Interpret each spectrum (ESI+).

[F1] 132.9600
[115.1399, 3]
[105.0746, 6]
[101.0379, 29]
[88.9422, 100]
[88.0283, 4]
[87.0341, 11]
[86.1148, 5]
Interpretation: Likely inorganic or metal-containing ion. A better scan would help confirm this. Confidence 0.78. Observed at 1071 s.

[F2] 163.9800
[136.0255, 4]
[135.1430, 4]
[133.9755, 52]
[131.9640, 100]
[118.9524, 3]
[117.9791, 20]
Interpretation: Likely inorganic or metal-containing ion. A better scan would help confirm this. Confidence 0.78. Observed at 1072 s.

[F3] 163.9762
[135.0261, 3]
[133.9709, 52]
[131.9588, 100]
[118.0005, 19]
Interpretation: Likely inorganic or metal-containing ion. A better scan would help confirm this. Confidence 0.75. Observed at 1073 s.

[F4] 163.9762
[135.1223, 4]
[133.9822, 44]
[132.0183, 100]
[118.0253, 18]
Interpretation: Likely inorganic or metal-containing ion. A better scan would help confirm this. Confidence 0.78. Observed at 1074 s.

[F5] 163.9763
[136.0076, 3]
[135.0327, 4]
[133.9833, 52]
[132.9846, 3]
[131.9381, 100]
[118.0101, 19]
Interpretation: Likely inorganic or metal-containing ion. A better scan would help confirm this. Confidence 0.74. Observed at 1075 s.

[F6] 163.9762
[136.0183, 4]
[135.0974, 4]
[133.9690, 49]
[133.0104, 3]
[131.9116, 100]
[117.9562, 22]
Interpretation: Likely inorganic or metal-containing ion. Confidence 0.80. Observed at 1076 s.

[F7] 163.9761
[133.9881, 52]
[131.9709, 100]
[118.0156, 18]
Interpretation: Likely inorganic or metal-containing ion. A better scan would help confirm this. Confidence 0.65. Observed at 1077 s.

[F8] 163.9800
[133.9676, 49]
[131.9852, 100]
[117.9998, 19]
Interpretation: Likely inorganic or metal-containing ion. A better scan would help confirm this. Confidence 0.78. Observed at 1078 s.

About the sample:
Organism: Homo sapiens
Mass spectrometer: LTQ Orbitrap Velos (Thermo Scientific)
Preparation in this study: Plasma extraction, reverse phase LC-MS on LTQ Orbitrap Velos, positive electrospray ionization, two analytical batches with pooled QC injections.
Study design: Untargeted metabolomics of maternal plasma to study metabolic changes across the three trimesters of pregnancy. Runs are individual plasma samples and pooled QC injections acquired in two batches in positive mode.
Sample: material: maternal plasma
Dataset: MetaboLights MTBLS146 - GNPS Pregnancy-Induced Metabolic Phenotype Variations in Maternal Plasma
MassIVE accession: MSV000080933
